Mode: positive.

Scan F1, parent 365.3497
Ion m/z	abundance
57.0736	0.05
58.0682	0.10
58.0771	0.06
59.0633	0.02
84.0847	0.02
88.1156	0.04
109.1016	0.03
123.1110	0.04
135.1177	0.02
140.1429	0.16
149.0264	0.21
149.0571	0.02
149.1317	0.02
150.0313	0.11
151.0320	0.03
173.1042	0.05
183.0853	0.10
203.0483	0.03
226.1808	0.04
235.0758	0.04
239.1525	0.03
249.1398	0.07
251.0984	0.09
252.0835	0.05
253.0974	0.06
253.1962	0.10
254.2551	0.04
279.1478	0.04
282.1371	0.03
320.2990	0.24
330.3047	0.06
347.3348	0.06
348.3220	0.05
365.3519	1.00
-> Precursor loses NH3 to 348.3220. Small ions: 140.1429 C9H18N+, 135.1177 C10H15+, 109.1016 C8H13+. Observed at 187 s.

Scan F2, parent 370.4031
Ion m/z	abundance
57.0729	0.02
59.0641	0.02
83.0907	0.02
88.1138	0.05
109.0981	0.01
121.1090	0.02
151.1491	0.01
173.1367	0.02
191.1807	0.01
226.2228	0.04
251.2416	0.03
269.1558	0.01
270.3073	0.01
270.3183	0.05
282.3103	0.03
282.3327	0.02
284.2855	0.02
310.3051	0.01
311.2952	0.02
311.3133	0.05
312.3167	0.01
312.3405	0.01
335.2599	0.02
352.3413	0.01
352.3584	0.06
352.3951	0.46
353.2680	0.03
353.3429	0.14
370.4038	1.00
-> Precursor loses H2O to 352.3951. Tentative formulas, best first: C24H52NO+, score 0.29. Observed at 187 s.

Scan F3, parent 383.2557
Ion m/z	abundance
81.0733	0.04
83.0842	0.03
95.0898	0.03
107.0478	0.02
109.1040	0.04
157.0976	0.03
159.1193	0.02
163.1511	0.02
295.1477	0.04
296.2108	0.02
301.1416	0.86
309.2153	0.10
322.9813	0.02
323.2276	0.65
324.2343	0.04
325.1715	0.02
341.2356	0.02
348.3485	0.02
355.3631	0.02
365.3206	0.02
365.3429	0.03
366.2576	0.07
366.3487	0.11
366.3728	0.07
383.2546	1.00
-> Ion formula C20H40KO4+; adduct and structure open. This ion alone may not settle the call. Observed at 189 s.

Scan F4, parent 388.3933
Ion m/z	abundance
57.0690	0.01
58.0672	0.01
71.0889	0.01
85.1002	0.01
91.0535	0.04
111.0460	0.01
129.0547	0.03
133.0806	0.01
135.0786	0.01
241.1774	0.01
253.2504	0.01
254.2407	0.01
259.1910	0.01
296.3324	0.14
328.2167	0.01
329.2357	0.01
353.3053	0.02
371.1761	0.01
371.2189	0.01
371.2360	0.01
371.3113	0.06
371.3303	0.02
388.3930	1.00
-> Tentative composition C27H50N+. (p = 0.71). Observed at 190 s.
Peaks:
- 57.0690 C4H9+
- 91.0535 C7H7+
- 296.3324 C20H42N+ (C7H8 lost)
- 388.3930 C27H50N+ precursor

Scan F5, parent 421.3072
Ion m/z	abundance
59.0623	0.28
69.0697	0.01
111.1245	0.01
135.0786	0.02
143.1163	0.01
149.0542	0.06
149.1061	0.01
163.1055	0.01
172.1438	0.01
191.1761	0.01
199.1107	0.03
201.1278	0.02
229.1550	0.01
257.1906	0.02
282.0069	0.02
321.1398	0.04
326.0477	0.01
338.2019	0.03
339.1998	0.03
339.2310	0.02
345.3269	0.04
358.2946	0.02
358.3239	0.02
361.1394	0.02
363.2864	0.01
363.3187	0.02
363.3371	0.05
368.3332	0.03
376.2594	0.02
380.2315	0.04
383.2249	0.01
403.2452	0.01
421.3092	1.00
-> Ion formula C27H42NaO2+; adduct and structure open. This ion alone may not settle the call. Observed at 190 s.

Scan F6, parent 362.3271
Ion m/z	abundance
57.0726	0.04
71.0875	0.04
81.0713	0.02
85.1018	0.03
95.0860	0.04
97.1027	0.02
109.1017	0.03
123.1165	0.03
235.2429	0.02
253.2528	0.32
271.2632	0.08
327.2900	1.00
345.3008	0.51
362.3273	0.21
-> Probably MG 17:0, C20H40O4, as [M+NH4]+. (p = 0.83). Observed at 192 s.
Peaks:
- 95.0860 C7H11+
- 253.2528 C17H33O+ (C3H11NO3 lost)
- 271.2632 C17H35O2+ (C3H9NO2 lost)
- 327.2900 C20H39O3+ (H2O + NH3 lost)
- 345.3008 C20H41O4+ (NH3 lost)
- 362.3273 C20H44NO4+ precursor

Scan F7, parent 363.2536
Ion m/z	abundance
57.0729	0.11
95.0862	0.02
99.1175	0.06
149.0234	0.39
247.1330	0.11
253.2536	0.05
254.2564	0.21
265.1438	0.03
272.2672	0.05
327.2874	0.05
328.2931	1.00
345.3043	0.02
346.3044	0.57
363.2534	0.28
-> Tentative composition C22H35O4+. Much of the strong signal is not assigned to this ion. Observed at 192 s.

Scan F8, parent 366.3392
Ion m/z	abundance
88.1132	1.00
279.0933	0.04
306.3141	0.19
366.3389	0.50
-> Tentative composition C23H44NO2+. (p = 0.62). Observed at 192 s.
Peaks:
- 88.1132 C5H14N+
- 306.3141 C21H40N+ (C2H4O2 lost)
- 366.3389 C23H44NO2+ precursor

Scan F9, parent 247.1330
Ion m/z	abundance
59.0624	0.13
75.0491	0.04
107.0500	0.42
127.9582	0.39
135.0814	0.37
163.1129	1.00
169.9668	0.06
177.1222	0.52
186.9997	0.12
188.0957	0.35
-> Tentative composition C15H19O3+. (p = 0.89). Observed at 194 s.
Peaks:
- 107.0500 C7H7O+ (C8H12O2 lost)
- 135.0814 C9H11O+ (C6H8O2 lost)
- 163.1129 C11H15O+ (C4H4O2 lost)

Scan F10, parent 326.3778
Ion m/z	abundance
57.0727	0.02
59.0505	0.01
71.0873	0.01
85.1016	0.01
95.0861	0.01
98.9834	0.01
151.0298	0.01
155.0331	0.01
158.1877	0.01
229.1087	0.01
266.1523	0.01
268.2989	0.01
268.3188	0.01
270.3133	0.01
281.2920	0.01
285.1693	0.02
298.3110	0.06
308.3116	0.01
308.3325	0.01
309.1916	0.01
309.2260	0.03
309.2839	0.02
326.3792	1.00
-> Tentative composition C22H48N+. This spectrum alone may not be enough to confirm it. Observed at 195 s.

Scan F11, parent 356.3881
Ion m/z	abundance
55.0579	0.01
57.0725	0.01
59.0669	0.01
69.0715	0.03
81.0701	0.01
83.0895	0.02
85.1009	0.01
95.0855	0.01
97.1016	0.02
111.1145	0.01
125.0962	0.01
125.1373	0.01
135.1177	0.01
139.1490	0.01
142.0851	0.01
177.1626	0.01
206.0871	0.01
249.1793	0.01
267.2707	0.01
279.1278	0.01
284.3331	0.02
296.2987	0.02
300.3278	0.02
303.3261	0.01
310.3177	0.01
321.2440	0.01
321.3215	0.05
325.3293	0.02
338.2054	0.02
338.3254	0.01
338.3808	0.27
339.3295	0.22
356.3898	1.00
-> Likely formula C23H49NO ([M+H]+, ion C23H50NO+). Observed at 195 s.

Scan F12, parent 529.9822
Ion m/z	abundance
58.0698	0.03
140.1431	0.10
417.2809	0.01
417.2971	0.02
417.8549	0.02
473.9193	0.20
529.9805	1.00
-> Precursor loses C4H8 to 473.9193. Small ions: 140.1431 C9H18N+. Observed at 196 s.

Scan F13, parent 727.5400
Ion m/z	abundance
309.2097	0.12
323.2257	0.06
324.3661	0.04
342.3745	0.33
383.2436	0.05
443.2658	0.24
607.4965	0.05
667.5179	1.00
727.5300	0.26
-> Precursor loses C2H4O2 to 667.5179. Tentative formulas, best first: C40H76N2O7P+, score 0.17. Observed at 196 s.

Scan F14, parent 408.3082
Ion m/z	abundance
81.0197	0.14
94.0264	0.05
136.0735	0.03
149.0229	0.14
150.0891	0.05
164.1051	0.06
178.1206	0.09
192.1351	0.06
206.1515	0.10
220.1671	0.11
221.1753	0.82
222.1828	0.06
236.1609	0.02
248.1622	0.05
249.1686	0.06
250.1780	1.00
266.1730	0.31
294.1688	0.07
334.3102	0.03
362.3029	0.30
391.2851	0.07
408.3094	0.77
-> Tentative composition C24H42NO4+. This scan alone may not settle the call. (p = 0.80). Observed at 198 s.
Peaks:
- 149.0229 C8H5O3+
- 221.1753 C11H25O4+ (C13H17N lost)
- 294.1688 C16H24NO4+ (C8H18 lost)
- 362.3029 C23H40NO2+ (CH2O2 lost)
- 391.2851 C24H39O4+ (NH3 lost)
- 408.3094 C24H42NO4+ precursor

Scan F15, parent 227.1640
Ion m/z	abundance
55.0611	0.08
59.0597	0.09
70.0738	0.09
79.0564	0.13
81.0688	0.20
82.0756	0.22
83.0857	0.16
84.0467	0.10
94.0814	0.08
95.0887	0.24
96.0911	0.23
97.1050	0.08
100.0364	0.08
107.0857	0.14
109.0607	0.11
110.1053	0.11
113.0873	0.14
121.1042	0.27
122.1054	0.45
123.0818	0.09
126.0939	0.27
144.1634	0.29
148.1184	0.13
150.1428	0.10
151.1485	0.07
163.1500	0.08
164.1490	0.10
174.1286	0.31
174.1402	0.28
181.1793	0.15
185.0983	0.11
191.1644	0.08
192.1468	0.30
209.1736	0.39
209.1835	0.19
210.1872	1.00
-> Tentative composition C13H23O3+. This ion alone may not settle the call. Much of the strong signal is not assigned to this ion. Observed at 200 s.

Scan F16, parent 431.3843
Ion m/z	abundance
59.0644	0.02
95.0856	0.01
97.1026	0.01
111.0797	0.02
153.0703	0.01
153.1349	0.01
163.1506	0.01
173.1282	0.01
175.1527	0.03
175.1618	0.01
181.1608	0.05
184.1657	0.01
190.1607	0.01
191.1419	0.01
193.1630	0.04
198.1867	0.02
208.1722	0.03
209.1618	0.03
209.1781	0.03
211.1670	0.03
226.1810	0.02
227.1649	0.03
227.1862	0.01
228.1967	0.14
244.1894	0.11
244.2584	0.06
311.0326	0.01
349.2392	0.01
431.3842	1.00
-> Small ions: 97.1026 C7H13+, 95.0856 C7H11+. Observed at 200 s.

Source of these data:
Source: Mus musculus
This injection: time: 24 weeks of age; strain: C57BL/6; treatment: control diet; material: dorsal root ganglia
Dataset: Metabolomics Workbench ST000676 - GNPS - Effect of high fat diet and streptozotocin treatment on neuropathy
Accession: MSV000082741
